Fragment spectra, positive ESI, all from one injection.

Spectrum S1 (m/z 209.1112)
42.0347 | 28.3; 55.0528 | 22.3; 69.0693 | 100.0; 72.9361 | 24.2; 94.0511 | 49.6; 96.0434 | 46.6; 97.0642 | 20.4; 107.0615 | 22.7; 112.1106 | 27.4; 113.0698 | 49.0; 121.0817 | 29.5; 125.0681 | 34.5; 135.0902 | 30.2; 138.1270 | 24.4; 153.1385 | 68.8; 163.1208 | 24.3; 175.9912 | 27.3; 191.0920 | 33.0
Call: No confident match or formula.

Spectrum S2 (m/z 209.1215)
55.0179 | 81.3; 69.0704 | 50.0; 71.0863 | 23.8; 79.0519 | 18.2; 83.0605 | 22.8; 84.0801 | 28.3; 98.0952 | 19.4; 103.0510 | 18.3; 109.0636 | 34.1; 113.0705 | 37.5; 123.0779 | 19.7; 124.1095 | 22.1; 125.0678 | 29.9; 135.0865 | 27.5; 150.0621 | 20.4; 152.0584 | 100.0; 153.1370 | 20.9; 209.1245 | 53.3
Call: No annotation.

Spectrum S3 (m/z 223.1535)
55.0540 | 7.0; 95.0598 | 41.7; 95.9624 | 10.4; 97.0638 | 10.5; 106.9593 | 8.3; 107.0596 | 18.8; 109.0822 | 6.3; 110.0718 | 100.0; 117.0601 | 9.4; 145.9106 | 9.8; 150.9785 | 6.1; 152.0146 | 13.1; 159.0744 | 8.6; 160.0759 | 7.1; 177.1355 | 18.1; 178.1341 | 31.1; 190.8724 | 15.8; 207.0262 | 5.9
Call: Fragments with one fitting formula: 95.0598 C5H7N2+.

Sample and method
Species: Homo sapiens
MS platform: 6545 Q-TOF LC/MS
Dataset: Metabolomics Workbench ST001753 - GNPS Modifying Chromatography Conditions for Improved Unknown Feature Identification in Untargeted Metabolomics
